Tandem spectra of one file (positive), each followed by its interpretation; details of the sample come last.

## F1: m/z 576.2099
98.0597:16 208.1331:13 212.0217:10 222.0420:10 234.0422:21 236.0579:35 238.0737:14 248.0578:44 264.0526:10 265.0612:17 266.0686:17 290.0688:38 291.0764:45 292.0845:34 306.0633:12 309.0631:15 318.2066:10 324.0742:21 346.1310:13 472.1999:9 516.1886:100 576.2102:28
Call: Neutral losses: C2H4O2 to 516.1886. Retention 8.4 min.

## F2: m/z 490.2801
81.0700:12[C6H9+] 93.0700:12[C7H9+] 95.0493:18[C6H7O+] 98.0602:100[C5H8NO+] 99.0442:16[C5H7O2+] 107.0857:14[C8H11+] 110.0966:16[C7H12N+] 111.0442:27[C6H7O2+] 121.0650:19[C8H9O+] 128.1072:21[C7H14NO+] 145.1014:14[C11H13+] 154.0865:73[C8H12NO2+] 161.0965:12[C11H13O+] 173.0965:15[C12H13O+] 185.0965:23[C13H13O+] 208.1337:12[C12H18NO2+] 268.1552:14[C14H22NO4+] 297.1858:15[C20H25O2+ (C7H15NO5 lost)] 320.2229:38[C19H30NO3+ (C8H10O4 lost)] 394.2386:16[C25H32NO3+ (C2H8O4 lost)] 412.2493:39[C25H34NO4+ (C2H6O3 lost)] 430.2596:27[C25H36NO5+ (C2H4O2 lost)]
Call: C27H40NO7+; most likely C27H39NO7 as [M+H]+. No structure assigned. Estimated probability 0.81. Retention 8.4 min.
Chance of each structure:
CC(=O)OC(C)C=CC(=O)NC1CC(C)C(CC=C(C)C=CC2OC(C)(O)CC3(CO3)C2O)OC1C as [M+H-H2O]+: 18%
CC(=O)OC(C)C=CC(=O)NC1CC(C)C(CC=C(C)C=CC2OC(C)=CC3(CO3)C2O)OC1C as [M+H]+ (in silico): 3%
other: 79%

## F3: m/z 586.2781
81.0695:5[C6H9+] 93.0694:5[C7H9+] 95.0852:5[C7H11+] 98.0597:56[C5H8NO+] 99.0436:5[C5H7O2+] 109.0644:5[C7H9O+] 110.0960:5[C7H12N+] 123.0797:5[C8H11O+] 128.1067:5[C7H14NO+] 145.0048:9[C6H6ClO2+] 150.0910:7[C9H12NO+] 154.0859:25[C8H12NO2+] 159.1168:6[C12H15+] 173.1323:5[C13H17+] 180.1379:4[C11H18NO+] 208.1328:10[C12H18NO2+] 282.1706:6[C15H24NO4+] 332.2221:27[C20H30NO3+] 440.2434:6[C26H34NO5+ (C3H11ClO4 lost)] 494.2306:9[C26H37ClNO6+ (C3H8O3 lost)] 512.2405:100[C26H39ClNO7+ (C3H6O2 lost)] 586.2856:8
Call: C29H45ClNO9+; most likely C29H44ClNO9 as [M+H]+. No structure assigned. Estimated probability 0.87. Retention 8.4 min.
Chance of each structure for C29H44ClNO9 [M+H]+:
CCC(=O)OC(C)C=CC(=O)NC1CC(C)C(CC=C(C)C=CC2OC(CC(=O)O)CC(O)(CCl)C2O)OC1C (in silico): 10%
other: 90%

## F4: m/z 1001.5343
98.0593:1 340.1879:2 342.2033:2 382.1996:2 394.2360:4 400.2108:1 412.2494:2 414.2635:1 430.2593:1 434.2310:4 436.2455:3 452.2410:32 453.2445:4 454.2553:17[C25H37NNaO5+] 496.2663:2 512.2618:100 513.2654:15 514.2754:39
Call: C54H78N2NaO14+; most likely C27H39NO7 as [2M+Na]+. No structure assigned. Another ion of the same compound would help confirm this. Estimated probability 0.76. Retention 8.4 min.

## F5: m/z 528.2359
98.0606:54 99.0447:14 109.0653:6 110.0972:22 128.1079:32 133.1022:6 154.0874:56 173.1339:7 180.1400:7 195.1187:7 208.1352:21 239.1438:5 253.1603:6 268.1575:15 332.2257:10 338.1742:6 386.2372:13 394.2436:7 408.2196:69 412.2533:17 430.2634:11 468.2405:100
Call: The ion is C27H39KNO7+. Another ion of the same compound would help confirm this. Retention 8.4 min.

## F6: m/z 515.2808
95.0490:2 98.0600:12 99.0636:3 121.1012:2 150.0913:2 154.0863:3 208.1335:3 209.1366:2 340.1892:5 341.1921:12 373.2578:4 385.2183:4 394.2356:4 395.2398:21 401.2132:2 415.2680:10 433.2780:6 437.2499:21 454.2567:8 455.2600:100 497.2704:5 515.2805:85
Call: Neutral losses: C2H4O2 to 455.2600. Low-mass fragments fit 98.0600 C5H8NO+. Retention 8.4 min.

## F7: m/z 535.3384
98.0600:90[C5H8NO+] 99.0439:18[C5H7O2+] 109.0647:31[C7H9O+] 110.0964:19[C7H12N+] 128.1069:21[C7H14NO+] 135.0804:37[C9H11O+] 154.0862:73[C8H12NO2+] 170.1177:15[C9H16NO2+] 173.0963:14[C12H13O+] 185.0962:26[C13H13O+] 208.1333:18[C12H18NO2+] 239.1431:14[C17H19O+] 250.1439:22[C14H20NO3+] 268.1544:35[C14H22NO4+] 279.1746:20[C20H23O+] 297.1852:37[C20H25O2+] 320.2223:29[C19H30NO3+] 394.2377:54 412.2486:100 430.2590:19[C25H36NO5+ (C4H11NO2 lost)] 454.2591:24[C27H36NO5+ (C2H11NO2 lost)] 472.2696:13[C27H38NO6+ (C2H9NO lost)]
Call: C29H47N2O7+; most likely C29H43NO7 as [M+NH4]+. No structure assigned. Estimated probability 0.94. Retention 8.4 min.

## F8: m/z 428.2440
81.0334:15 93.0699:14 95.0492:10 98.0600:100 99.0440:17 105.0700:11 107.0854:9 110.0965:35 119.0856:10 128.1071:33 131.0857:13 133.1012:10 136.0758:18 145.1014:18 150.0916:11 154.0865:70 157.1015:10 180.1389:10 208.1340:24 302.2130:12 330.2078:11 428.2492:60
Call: Ranked ion formulas (unconfirmed): C25H34NO5+ (score 0.88, explains 92%). Assuming C25H34NO5+: main product ions: 208.1340 C12H18NO2+, 180.1389 C11H18NO+, 157.1015 C12H13+, 154.0865 C8H12NO2+, 150.0916 C9H12NO+, 145.1014 C11H13+, 136.0758 C8H10NO+, 133.1012 C10H13+, 131.0857 C10H11+, 128.1071 C7H14NO+, 119.0856 C9H11+, 110.0965 C7H12N+, 107.0854 C8H11+, 105.0700 C8H9+, 99.0440 C5H7O2+, 98.0600 C5H8NO+, 95.0492 C6H7O+, 93.0699 C7H9+, 81.0334 C5H5O+. Retention 8.4 min.

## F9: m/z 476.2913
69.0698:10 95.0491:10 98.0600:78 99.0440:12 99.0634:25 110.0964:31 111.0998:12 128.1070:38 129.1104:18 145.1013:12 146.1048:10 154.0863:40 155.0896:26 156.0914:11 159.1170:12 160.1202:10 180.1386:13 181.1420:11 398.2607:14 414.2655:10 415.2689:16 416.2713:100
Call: Ion formula probably C27H40NO6+. The selected precursor is its M+2 isotope peak. Estimated probability 0.72. Retention 8.4 min.

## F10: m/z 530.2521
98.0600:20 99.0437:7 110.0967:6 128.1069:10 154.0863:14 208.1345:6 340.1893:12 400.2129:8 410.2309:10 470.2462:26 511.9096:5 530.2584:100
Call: Low-mass fragments fit 154.0863 C8H12NO2+, 128.1069 C7H14NO+, 110.0967 C7H12N+, 98.0600 C5H8NO+. Retention 8.5 min.

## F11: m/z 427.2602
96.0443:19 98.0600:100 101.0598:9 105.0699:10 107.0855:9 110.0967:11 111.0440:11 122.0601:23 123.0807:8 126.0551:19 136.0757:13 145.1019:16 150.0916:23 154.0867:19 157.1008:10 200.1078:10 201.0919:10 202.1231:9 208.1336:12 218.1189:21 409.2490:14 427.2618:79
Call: Neutral losses: H2O to 409.2490. Ranked ion formulas (unconfirmed): C25H35N2O4+ (score 0.82, explains 89%). The first would be C25H34N2O4 as [M+H]+. Assuming C25H35N2O4+: main product ions: 409.2490 C25H33N2O3+, 208.1336 C12H18NO2+, 202.1231 C13H16NO+, 201.0919 C13H13O2+, 200.1078 C13H14NO+, 157.1008 C12H13+, 154.0867 C8H12NO2+, 150.0916 C9H12NO+, 145.1019 C11H13+, 136.0757 C8H10NO+, 126.0551 C6H8NO2+, 123.0807 C8H11O+, 122.0601 C7H8NO+, 111.0440 C6H7O2+, 110.0967 C7H12N+, 107.0855 C8H11+, 105.0699 C8H9+, 101.0598 C5H9O2+, 98.0600 C5H8NO+, 96.0443 C5H6NO+. Retention 8.5 min.

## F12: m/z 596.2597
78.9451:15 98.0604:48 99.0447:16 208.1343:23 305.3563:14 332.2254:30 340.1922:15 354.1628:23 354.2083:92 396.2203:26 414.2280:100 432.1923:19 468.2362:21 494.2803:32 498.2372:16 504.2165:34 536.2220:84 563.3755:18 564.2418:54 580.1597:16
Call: Low-mass fragments fit 99.0447 C5H7O2+, 98.0604 C5H8NO+. Retention 8.5 min.

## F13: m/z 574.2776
98.0597:58[C5H8NO+] 99.0438:8[C5H7O2+] 110.0962:11[C7H12N+] 128.1066:14[C7H14NO+] 154.0859:35[C8H12NO2+] 159.1162:8[C12H15+] 180.1386:8[C11H18NO+] 208.1328:11[C12H18NO2+] 209.1365:6 268.1541:22[C14H22NO4+] 269.1577:14 316.2267:9[C20H30NO2+] 317.2302:20 332.2232:6[C20H30NO3+] 399.2731:6[C22H39O6+ (C6H6ClNO3 lost)] 443.2635:8[C23H39O8+ (C5H6ClNO lost)] 446.2535:17[C25H36NO6+ (C3H9ClO3 lost)] 479.2373:11 482.2303:23[C25H37ClNO6+ (C3H8O3 lost)] 496.2453:9[C26H39ClNO6+ (C2H6O3 lost)] 497.2489:100[C23H42ClO9+ (C5H3N lost)] 514.2540:16[C26H41ClNO7+ (C2H4O2 lost)]
Call: Ion formula probably C28H45ClNO9+. Another ion of the same compound would help confirm this. Estimated probability 0.79. Retention 8.5 min.

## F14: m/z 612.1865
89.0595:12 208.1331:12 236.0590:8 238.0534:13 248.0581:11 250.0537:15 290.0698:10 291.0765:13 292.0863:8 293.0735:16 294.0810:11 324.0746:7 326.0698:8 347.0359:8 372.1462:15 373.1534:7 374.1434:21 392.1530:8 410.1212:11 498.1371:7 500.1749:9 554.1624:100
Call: Low-mass fragments fit 89.0595 C4H9O2+. Retention 8.5 min.

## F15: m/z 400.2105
81.0698:8[C6H9+] 93.0698:6[C7H9+] 95.0855:5[C7H11+] 98.0600:62[C5H8NO+] 99.0439:4[C5H7O2+] 105.0698:4[C8H9+] 107.0855:8[C8H11+] 109.0646:3 119.0856:5[C9H11+] 121.1012:6[C9H13+] 133.1013:3 145.1013:17[C11H13+] 154.0865:6[C8H12NO2+] 159.1171:6[C12H15+] 161.0963:3 163.1118:4 185.1331:4 208.1339:11[C12H18NO2+ (C9H13NaO3 lost)] 318.2079:50 322.1794:3 340.1899:100[C21H26NO3+ (H5NaO2 lost)] 400.2123:50[C21H31NNaO5+ precursor]
Call: Ion formula probably C21H31NNaO5+. Estimated probability 0.51. Retention 8.5 min.

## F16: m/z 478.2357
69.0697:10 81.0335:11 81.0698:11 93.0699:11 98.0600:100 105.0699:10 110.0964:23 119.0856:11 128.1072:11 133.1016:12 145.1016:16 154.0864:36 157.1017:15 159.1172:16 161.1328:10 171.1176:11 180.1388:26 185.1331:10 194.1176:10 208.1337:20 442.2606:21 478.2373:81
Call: Ranked ion formulas (unconfirmed): C25H37NO6P+ (score 0.82, explains 94%). The first would be C25H36NO6P as [M+H]+. Assuming C25H37NO6P+: assigned ions: 208.1337 C12H18NO2+, 194.1176 C11H16NO2+, 185.1331 C14H17+, 180.1388 C11H18NO+, 171.1176 C13H15+, 161.1328 C12H17+, 159.1172 C12H15+, 157.1017 C12H13+, 154.0864 C8H12NO2+, 145.1016 C11H13+, 133.1016 C10H13+, 128.1072 C7H14NO+, 119.0856 C9H11+, 110.0964 C7H12N+, 105.0699 C8H9+, 98.0600 C5H8NO+, 93.0699 C7H9+, 81.0698 C6H9+, 81.0335 C5H5O+, 69.0697 C5H9+. Retention 8.5 min.

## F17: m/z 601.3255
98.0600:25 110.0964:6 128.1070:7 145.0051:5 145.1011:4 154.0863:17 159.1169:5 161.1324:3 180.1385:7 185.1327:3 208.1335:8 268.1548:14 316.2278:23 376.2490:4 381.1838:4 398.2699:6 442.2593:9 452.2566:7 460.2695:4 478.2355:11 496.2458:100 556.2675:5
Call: Low-mass fragments fit 154.0863 C8H12NO2+, 128.1070 C7H14NO+, 110.0964 C7H12N+, 98.0600 C5H8NO+. Retention 8.5 min.

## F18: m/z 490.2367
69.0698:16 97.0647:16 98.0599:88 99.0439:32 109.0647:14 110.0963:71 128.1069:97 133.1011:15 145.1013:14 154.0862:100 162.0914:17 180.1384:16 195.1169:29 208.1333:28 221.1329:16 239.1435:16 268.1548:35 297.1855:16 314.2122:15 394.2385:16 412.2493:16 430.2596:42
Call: Low-mass fragments fit 154.0862 C8H12NO2+, 145.1013 C11H13+, 133.1011 C10H13+, 128.1069 C7H14NO+, 110.0963 C7H12N+, 109.0647 C7H9O+, 99.0439 C5H7O2+, 98.0599 C5H8NO+, 97.0647 C6H9O+, 69.0698 C5H9+. Ranked ion formulas (unconfirmed): C26H37NO6P+ (score 0.26, explains 100%). Retention 8.5 min.

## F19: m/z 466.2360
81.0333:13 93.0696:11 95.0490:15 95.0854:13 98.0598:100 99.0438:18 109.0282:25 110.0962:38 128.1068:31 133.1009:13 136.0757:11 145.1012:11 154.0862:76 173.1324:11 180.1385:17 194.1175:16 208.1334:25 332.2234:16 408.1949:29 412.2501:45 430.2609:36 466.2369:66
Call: Low-mass fragments fit 173.1324 C13H17+, 154.0862 C8H12NO2+, 145.1012 C11H13+, 136.0757 C8H10NO+, 133.1009 C10H13+, 128.1068 C7H14NO+, 110.0962 C7H12N+, 109.0282 C6H5O2+, 99.0438 C5H7O2+, 98.0598 C5H8NO+, 95.0854 C7H11+, 95.0490 C6H7O+, 93.0696 C7H9+, 81.0333 C5H5O+. Retention 8.5 min.

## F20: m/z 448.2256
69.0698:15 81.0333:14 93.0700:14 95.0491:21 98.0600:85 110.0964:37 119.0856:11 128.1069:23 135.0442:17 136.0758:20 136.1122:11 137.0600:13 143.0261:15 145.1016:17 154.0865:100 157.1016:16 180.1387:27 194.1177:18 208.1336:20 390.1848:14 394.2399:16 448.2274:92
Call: Low-mass fragments fit 157.1016 C12H13+, 154.0865 C8H12NO2+, 145.1016 C11H13+, 137.0600 C8H9O2+, 136.1122 C9H14N+, 136.0758 C8H10NO+, 128.1069 C7H14NO+, 119.0856 C9H11+, 110.0964 C7H12N+, 98.0600 C5H8NO+, 95.0491 C6H7O+, 93.0700 C7H9+, 81.0333 C5H5O+, 69.0698 C5H9+. Possible markers: 136.0758 (tyrosine immonium). Retention 8.5 min.

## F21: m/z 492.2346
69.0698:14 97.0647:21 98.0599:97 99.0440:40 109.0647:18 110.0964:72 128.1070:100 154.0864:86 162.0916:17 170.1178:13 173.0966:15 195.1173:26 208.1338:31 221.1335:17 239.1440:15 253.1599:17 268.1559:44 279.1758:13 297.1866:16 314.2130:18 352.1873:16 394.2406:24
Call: Low-mass fragments fit 170.1178 C9H16NO2+, 154.0864 C8H12NO2+, 128.1070 C7H14NO+, 110.0964 C7H12N+, 109.0647 C7H9O+, 99.0440 C5H7O2+, 98.0599 C5H8NO+, 97.0647 C6H9O+, 69.0698 C5H9+. Retention 8.5 min.

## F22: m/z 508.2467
97.0650:13[C6H9O+] 98.0603:73[C5H8NO+] 99.0443:47[C5H7O2+] 99.0637:17 110.0967:71[C7H12N+] 111.1001:22 128.1073:100[C7H14NO+] 129.1107:32 154.0867:69[C8H12NO2+] 155.0898:28 208.1338:24[C12H18NO2+] 209.1366:21 240.1472:12 268.1550:41[C14H22NO4+] 269.1587:47 298.1891:12 315.2160:17[C17H31O5+ (C10H8ClNO lost)] 351.1931:13[C17H32ClO5+ (C10H7NO lost)] 369.2029:15[C17H34ClO6+ (C10H5N lost)] 395.2421:28[C22H35O6+ (C5H4ClN lost)] 431.2187:12[C22H36ClO6+ (C5H3N lost)] 449.2292:38
Call: Ion formula probably C27H39ClNO6+. Another ion of the same compound would help confirm this. Estimated probability 0.52. Retention 8.6 min.

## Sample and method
Organism: Burkholderia
Acquired on: Orbitrap ID-X
Medium: M9
Extract: butanol
Method: Orbitrap ID-X LC-MS/MS
Title: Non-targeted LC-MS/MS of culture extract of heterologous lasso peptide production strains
